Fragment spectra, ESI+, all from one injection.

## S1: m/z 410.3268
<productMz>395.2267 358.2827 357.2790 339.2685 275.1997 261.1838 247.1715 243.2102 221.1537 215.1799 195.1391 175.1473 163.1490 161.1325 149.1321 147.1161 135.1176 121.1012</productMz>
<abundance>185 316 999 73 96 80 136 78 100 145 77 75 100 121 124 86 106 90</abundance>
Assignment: C24H44NO4+; most likely C24H40O4 as [M+NH4]+. No structure assigned. Confidence 0.75. tR 6.1 min.
Assigned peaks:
  121.1012 C9H13+
  135.1176 C10H15+
  147.1161 C11H15+
  149.1321 C11H17+
  161.1325 C12H17+
  163.1490 C12H19+
  175.1473 C13H19+
  215.1799 C16H23+
  221.1537 C14H21O2+
  339.2685 C24H35O+
  357.2790 C24H37O2+
Structure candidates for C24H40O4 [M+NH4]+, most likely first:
  Deoxycholic acid, CC(CCC(=O)O)C1CCC2C3CCC4CC(O)CCC4(C)C3CC(O)C12C (0.11)
  ChenoDeoxyCholic acid, CC(CCC(=O)O)C1CCC2C3C(O)CC4CC(O)CCC4(C)C3CCC12C (0.05)
  something else (0.84)

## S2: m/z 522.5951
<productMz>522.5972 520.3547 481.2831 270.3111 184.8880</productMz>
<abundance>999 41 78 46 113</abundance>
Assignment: Best ion formula, uncertain: C36H76N+. A better scan would help confirm this. tR 9.4 min.

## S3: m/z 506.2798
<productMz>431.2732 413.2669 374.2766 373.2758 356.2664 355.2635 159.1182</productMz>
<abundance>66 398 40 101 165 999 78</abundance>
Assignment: Best ion formula, uncertain: C24H44NO8S+. Another ion of the same compound would help confirm this. tR 4.9 min.

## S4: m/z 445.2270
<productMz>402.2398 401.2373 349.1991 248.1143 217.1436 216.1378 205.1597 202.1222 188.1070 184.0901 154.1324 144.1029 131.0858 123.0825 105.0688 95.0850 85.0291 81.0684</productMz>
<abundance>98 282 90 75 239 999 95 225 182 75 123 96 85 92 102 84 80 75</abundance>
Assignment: Neutral losses: CO2 to 401.2373. Low-mass fragments fit 131.0858 C10H11+, 95.0850 C7H11+. tR 4.2 min.

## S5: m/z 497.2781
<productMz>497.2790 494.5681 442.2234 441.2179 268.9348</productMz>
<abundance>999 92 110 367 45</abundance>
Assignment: C28H43NaO4P+; most likely C28H43O4P as [M+Na]+. No structure assigned. Another ion of the same compound would help confirm this. Confidence 0.83. tR 8.5 min.
Assigned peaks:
  441.2179 C24H35NaO4P+
  497.2790 C28H43NaO4P+ precursor

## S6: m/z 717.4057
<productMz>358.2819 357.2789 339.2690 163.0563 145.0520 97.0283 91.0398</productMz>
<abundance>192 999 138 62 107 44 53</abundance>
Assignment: Best ion formula, uncertain: C36H61O14+. Another ion of the same compound would help confirm this. Confidence 0.69. tR 5.2 min.
Assigned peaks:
  91.0398 C3H7O3+
  97.0283 C5H5O2+
  339.2690 C24H35O+
  357.2789 C24H37O2+

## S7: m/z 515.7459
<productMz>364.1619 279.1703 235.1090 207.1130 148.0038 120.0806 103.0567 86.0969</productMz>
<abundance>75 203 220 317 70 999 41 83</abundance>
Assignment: Low-mass fragments fit 120.0806 C8H10N+, 86.0969 C5H12N+. tR 4.0 min.

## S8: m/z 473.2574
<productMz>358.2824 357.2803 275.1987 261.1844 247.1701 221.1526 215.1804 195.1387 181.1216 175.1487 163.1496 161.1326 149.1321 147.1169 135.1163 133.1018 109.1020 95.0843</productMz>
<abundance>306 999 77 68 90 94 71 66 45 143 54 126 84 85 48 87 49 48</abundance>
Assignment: Composition C24H41O7S+; not identified further. tR 5.4 min.

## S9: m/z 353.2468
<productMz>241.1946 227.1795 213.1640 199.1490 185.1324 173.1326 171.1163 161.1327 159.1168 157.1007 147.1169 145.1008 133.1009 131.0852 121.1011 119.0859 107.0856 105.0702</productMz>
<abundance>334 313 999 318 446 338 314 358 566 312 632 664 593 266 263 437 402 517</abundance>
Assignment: Composition C24H33O2+; not identified further. Class: Steroids and steroid derivatives. A better scan would help confirm this. Confidence 0.94. tR 4.7 min.
Assigned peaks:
  105.0702 C8H9+
  107.0856 C8H11+
  119.0859 C9H11+
  121.1011 C9H13+
  131.0852 C10H11+
  133.1009 C10H13+
  145.1008 C11H13+
  147.1169 C11H15+
  157.1007 C12H13+
  159.1168 C12H15+
  161.1327 C12H17+
  171.1163 C13H15+
  173.1326 C13H17+
  185.1324 C14H17+
  199.1490 C15H19+
  213.1640 C16H21+
  227.1795 C17H23+
  241.1946 C18H25+

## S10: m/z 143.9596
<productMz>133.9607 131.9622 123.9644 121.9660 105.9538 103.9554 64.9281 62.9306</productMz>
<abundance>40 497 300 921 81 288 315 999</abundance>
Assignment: Reads as inorganic or metal-containing ion. Confidence 0.80. tR 12.1 min.

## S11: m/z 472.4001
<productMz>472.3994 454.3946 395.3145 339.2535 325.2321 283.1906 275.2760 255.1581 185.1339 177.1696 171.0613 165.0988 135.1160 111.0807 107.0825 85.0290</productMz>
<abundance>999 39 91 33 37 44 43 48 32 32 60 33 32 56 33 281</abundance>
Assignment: Best ion formula, uncertain: C27H54NO5+. Confidence 0.85. tR 6.0 min.
Assigned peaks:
  85.0290 C4H5O2+
  111.0807 C7H11O+
  135.1160 C10H15+
  395.3145 C24H43O4+
  472.3994 C27H54NO5+ precursor

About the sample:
Organism or sample type: Acinonyx jubatus
MS platform: maXis
This injection: extract: 50% methanol; method: C18 UHPLC, maXis Q-TOF, positive mode; treatment: beef-only diet; material: feces
Study: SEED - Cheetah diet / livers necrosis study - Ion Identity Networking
Tags: cheetah, liver, diet, food, fecal
MassIVE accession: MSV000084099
